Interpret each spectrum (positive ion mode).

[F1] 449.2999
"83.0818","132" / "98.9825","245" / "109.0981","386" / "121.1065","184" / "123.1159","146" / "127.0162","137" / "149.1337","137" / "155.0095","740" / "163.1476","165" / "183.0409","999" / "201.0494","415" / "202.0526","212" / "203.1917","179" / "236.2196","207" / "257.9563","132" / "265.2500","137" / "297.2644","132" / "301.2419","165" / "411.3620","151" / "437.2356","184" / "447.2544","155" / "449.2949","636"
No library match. No confident formula. Small ions: 163.1476 C12H19+, 123.1159 C9H15+. Observed at 10.0 min.

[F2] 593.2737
"137.0601","31" (C8H9O2+) / "205.0950","32" / "389.3441","19" / "432.1932","31" (C30H26NO2+ loss of C5H11N3O3) / "433.2007","45" / "446.2072","25" / "447.2144","31" / "448.2298","21" / "449.2332","24" / "459.2161","20" / "460.2278","62" / "461.2314","64" (C30H29N4O+ loss of C5H8O4) / "462.2422","34" (C32H32NO2+ loss of C3H5N3O3) / "463.2384","22" (C31H31N2O2+ loss of C4H6N2O3) / "505.2211","39" (C31H29N4O3+ loss of C4H8O2) / "506.2333","28" / "533.2541","116" (C33H33N4O3+ loss of C2H4O2) / "534.2622","41" / "535.2678","53" (C33H35N4O3+ loss of C2H2O2) / "536.2726","22" / "591.4550","19" / "593.2762","999" (C35H37N4O5+ precursor)
Tentative composition C35H37N4O5+. Estimated probability 0.57. Observed at 10.2 min.

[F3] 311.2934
"81.0700","199" (C6H9+) / "83.0846","59" (C6H11+) / "95.0899","64" / "97.1012","75" (C7H13+) / "109.1001","84" (C8H13+) / "111.0815","58" / "111.1150","84" / "121.0292","58" / "121.1014","109" (C9H13+ loss of C11H26O2) / "125.1316","65" (C9H17+ loss of C11H22O2) / "135.1159","156" (C10H15+ loss of C10H24O2) / "149.1306","146" / "163.1453","173" / "165.1602","101" / "223.2422","67" (C16H31+ loss of C4H8O2) / "247.2416","267" (C18H31+ loss of C2H8O2) / "255.2392","59" / "265.2525","513" (C18H33O+ loss of C2H6O) / "266.2513","71" / "270.2802","220" / "274.0915","155" / "311.2931","999" (C20H39O2+ precursor)
C20H39O2+; most likely C20H38O2 as [M+H]+. No structure assigned. Estimated probability 0.85. Observed at 10.3 min.

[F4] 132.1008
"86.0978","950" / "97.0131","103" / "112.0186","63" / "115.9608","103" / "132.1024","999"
Tentative composition C6H14NO2+. This scan alone may not settle the call. Observed at 10.5 min.

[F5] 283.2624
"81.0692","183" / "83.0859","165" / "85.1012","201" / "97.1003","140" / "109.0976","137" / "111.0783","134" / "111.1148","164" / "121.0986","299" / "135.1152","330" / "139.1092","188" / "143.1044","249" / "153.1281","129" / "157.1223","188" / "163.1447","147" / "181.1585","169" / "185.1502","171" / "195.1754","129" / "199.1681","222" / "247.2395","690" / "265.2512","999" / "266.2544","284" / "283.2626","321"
Ion formula C18H35O2+; adduct and structure open. This scan alone may not settle the call. Observed at 10.5 min.

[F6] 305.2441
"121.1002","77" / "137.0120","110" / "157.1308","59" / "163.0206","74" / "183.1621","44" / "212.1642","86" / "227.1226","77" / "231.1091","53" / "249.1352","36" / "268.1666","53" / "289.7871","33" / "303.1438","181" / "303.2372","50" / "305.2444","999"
Ion formula C18H34NaO2+; adduct and structure open. Another ion of the same compound would help confirm this. Observed at 10.5 min.

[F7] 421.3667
"97.1015","52" (C7H13+) / "123.0426","497" (C7H7O2+) / "124.0434","158" / "127.0745","57" (C7H11O2+) / "155.0119","102" / "157.0877","52" / "175.1527","50" / "179.1418","50" (C12H19O+) / "183.0395","59" / "203.1259","48" / "203.1793","56" (C15H23+) / "227.1798","70" / "291.2328","95" / "307.2656","59" / "376.2926","88" / "403.3571","884" (C27H47O2+ loss of H2O) / "404.3552","77" / "405.3570","75" / "406.3770","70" / "419.2756","68" / "419.3288","65" / "421.3669","999" (C27H49O3+ precursor)
C27H49O3+; most likely C27H48O3 as [M+H]+. No structure assigned. Estimated probability 0.71. Observed at 10.5 min.

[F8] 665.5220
"109.0951","40" / "115.0693","42" / "132.0403","49" / "135.1203","52" / "177.1161","43" / "205.1931","45" / "215.1341","42" / "233.9908","40" / "249.8458","51" / "270.2789","56" (C17H36NO+) / "273.1881","62" / "313.2933","45" / "364.2668","43" / "376.2316","42" / "383.3660","45" / "489.6630","45" / "523.4555","54" (C28H64N2O4P+ loss of C7H10O3) / "524.5055","999" / "525.5076","382" / "526.5342","81" / "649.4095","42" / "665.5253","318" (C35H74N2O7P+ precursor)
C35H74N2O7P+; most likely C35H73N2O7P as [M+H]+. No structure assigned. This scan alone may not settle the call. Estimated probability 0.92. Observed at 10.9 min.

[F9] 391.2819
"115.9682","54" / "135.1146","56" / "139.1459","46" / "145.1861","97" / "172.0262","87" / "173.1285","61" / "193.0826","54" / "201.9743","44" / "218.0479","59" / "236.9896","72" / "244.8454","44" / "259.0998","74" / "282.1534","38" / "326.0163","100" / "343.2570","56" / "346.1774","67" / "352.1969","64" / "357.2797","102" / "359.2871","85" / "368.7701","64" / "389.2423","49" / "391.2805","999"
Tentative composition C22H40NaO4+. Another ion of the same compound would help confirm this. Observed at 11.0 min.

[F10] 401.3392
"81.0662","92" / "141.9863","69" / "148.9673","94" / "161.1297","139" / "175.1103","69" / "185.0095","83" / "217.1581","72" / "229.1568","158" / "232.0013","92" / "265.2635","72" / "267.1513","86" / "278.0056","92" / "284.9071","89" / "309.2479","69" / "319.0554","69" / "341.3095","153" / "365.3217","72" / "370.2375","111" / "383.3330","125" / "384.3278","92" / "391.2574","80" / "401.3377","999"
Tentative composition C27H45O2+. Observed at 11.1 min.

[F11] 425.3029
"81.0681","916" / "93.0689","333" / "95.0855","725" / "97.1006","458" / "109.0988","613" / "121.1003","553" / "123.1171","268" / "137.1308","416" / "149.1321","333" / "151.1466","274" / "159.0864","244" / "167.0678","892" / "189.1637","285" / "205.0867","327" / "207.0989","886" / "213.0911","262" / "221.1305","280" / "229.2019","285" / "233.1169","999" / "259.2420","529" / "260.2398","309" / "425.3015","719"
Tentative composition C28H41O3+. This scan alone may not settle the call. Some main peaks are unassigned, so the spectrum may be mixed. Observed at 11.2 min.

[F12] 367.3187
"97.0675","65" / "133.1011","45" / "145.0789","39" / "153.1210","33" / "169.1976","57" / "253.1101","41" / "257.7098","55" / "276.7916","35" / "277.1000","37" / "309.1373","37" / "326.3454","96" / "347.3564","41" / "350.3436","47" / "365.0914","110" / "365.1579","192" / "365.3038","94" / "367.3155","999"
Tentative composition C21H44NaO3+. This scan alone may not settle the call. Observed at 11.2 min.

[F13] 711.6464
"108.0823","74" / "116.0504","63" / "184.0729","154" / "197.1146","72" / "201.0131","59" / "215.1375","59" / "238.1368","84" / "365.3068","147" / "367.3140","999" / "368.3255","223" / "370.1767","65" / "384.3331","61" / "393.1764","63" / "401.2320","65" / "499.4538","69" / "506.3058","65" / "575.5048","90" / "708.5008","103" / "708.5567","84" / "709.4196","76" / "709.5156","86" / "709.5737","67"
Tentative composition C42H88NaO6+. Another ion of the same compound would help confirm this. Some main peaks are unassigned, so the spectrum may be mixed. Observed at 11.3 min.

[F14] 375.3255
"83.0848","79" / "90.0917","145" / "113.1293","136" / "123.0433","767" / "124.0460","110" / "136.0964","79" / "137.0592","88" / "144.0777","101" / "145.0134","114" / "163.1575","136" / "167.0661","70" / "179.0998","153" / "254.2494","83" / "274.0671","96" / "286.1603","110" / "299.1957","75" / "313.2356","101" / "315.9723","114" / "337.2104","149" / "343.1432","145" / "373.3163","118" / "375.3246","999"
Tentative composition C25H43O2+. This scan alone may not settle the call. Observed at 11.5 min.

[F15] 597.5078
"85.0623","28" / "109.0997","33" / "113.0951","28" / "119.0825","29" / "121.0998","55" (C9H13+) / "133.0990","31" / "135.1153","105" (C10H15+) / "137.1324","47" (C10H17+) / "153.1224","40" / "175.1492","41" / "179.1433","39" / "183.1372","30" / "217.1941","157" (C16H25+) / "218.2004","49" / "235.2035","148" (C16H27O+) / "236.2114","34" / "253.2145","216" (C16H29O2+) / "254.2168","69" / "281.2467","70" (C18H33O2+) / "299.2564","999" (C18H35O3+) / "300.2598","121" / "597.5110","122" (C36H69O6+ precursor)
Tentative composition C36H69O6+. Estimated probability 0.81. Observed at 11.6 min.

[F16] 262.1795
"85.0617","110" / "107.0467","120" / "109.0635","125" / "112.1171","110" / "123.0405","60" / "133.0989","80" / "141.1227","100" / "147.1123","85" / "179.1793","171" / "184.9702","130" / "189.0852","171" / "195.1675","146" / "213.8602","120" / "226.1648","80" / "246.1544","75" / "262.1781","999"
Tentative composition C16H24NO2+. Observed at 11.7 min.

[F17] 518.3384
"121.1010","39" / "167.0376","80" / "197.1071","47" / "235.0490","271" / "253.0679","43" / "279.1247","39" / "291.1110","85" / "313.2594","36" / "327.1489","61" / "346.3888","39" / "347.1388","57" (C19H24O4P+ loss of C11H25N) / "347.1754","999" (C20H28O3P+ loss of C10H21NO) / "348.1849","101" (C20H29O3P+•) / "372.1664","52" / "399.8471","36" / "403.2343","123" / "459.2989","745" (C28H44O3P+ loss of C2H5NO) / "460.3176","161" / "461.3075","79" / "481.1903","43" / "481.2872","325" / "515.3328","54"
Tentative composition C30H49NO4P+. This scan alone may not settle the call. Estimated probability 0.73. Observed at 11.8 min.
Ranked candidates for C30H45O4P [M+NH4]+: CC(=O)OP(Oc1ccc(C(C)(C)C)cc1C(C)(C)C)Oc1ccc(C(C)(C)C)cc1C(C)(C)C (in silico) (0.12); something else (0.88)

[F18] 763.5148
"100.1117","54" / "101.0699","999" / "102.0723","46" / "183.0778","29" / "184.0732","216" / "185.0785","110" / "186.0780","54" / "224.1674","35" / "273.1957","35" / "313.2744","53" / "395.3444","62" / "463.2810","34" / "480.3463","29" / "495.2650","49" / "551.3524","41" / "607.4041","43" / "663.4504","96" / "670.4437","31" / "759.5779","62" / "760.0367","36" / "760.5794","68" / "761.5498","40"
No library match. No confident formula. Small ions: 101.0699 C4H9N2O+, 100.1117 C6H14N+. Observed at 12.1 min.

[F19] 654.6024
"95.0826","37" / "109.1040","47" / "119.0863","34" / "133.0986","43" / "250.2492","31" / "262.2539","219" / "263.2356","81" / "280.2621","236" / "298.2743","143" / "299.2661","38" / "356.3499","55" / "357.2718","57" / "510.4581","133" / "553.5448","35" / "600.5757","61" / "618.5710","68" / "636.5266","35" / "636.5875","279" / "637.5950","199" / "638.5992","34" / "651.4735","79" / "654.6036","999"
C40H80NO5+; most likely C40H79NO5 as [M+H]+. No structure assigned. Observed at 12.5 min.

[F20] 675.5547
"149.1320","45" (C11H17+) / "159.1163","27" / "161.1322","37" / "175.1473","37" / "193.1206","35" / "195.1329","33" / "201.1634","25" / "247.1709","82" / "275.1979","32" / "283.2674","116" / "311.2734","31" / "339.2654","38" / "357.2336","38" / "357.2770","999" (C24H37O2+) / "358.2814","145" / "359.2826","24" / "375.2893","60" (C24H39O3+) / "535.4767","31" / "662.6112","34" / "672.4536","30" / "672.9730","84" / "675.5500","26"
C42H75O6+; most likely C42H74O6 as [M+H]+. No structure assigned. Estimated probability 0.86. Observed at 12.5 min.
Ranked candidates for C42H74O6 [M+H]+: CCCCCCC(O)CCCCCCCCCCC(=O)OC1CCC2(C)C(CCC3C2CC(O)C2(C)C(C(C)CCC(=O)O)CCC32)C1 (in silico) (0.08); CCCCCCC(O)CCCCCCCCCCC(=O)OC1CCC2(C)C(C1)CC(O)C1C2CCC2(C)C(C(C)CCC(=O)O)CCC12 (in silico) (0.06); something else (0.86)

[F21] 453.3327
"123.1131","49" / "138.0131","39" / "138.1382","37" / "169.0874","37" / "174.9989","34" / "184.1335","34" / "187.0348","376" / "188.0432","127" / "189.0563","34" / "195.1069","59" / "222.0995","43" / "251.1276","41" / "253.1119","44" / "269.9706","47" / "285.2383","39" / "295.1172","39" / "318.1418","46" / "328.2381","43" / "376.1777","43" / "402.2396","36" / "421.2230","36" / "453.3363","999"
Tentative composition C30H45O3+. This scan alone may not settle the call. Observed at 12.6 min.

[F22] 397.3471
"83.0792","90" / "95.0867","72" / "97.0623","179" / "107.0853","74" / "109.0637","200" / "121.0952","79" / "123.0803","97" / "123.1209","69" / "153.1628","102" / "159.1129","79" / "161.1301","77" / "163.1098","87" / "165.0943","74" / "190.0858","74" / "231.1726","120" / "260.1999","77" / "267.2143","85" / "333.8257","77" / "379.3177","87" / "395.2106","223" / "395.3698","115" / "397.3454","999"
Tentative composition C28H45O+. This scan alone may not settle the call. Observed at 12.6 min.

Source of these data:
Acquired on: maXis
Preparation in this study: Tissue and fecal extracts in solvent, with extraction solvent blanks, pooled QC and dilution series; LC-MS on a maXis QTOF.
Run type: pooled QC
Data set: CalTech murine model autism study
